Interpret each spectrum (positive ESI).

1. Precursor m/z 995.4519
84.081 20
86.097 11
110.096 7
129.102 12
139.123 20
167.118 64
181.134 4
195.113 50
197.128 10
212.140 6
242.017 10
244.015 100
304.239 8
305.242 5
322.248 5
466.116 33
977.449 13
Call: Small ions: 139.123 C8H15N2+, 110.096 C7H12N+, 86.097 C5H12N+, 84.081 C5H10N+. It comes off at 3.9 min.

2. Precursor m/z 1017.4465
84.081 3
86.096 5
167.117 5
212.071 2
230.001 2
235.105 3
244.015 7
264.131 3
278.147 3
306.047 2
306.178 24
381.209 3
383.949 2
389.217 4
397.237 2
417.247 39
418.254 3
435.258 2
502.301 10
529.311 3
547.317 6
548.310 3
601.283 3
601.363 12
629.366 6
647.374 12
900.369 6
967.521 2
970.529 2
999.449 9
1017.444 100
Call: Small ions: 86.096 C5H12N+, 84.081 C5H10N+. It comes off at 3.9 min.

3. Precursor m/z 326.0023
155.106 6
173.047 4
251.965 14 C10H7BrNO2+ loss of C3H6O2
269.976 100 C10H9BrNO3+ loss of C3H4O
297.971 82 C11H9BrNO4+ loss of C2H4
326.002 88 C13H13BrNO4+ (precursor)
Call: Likely formula C13H12BrNO4 ([M+H]+, ion C13H13BrNO4+). Confidence 0.81. It comes off at 3.9 min.
Ranked candidates for C13H12BrNO4 [M+H]+: CCOc1cc(C=C2C(=O)ON=C2C)cc(Br)c1O 21%; ethyl 2-[2-(2-bromoacetyl)-1,3-benzoxazol-6-yl]acetate, CCOC(=O)Cc1ccc2nc(C(=O)CBr)oc2c1 6%; CCOc1oc(-c2ccc(Br)c(C)c2)nc1C(=O)O 3%; other 70%

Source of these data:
Source: Tunicata
Instrument: Q Exactive
Preparation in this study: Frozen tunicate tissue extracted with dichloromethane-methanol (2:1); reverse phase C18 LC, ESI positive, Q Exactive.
This injection: extract: dichloromethane-methanol (2:1); method: C18 reverse phase, ESI positive, Q Exactive; material: tunicate tissue
Project: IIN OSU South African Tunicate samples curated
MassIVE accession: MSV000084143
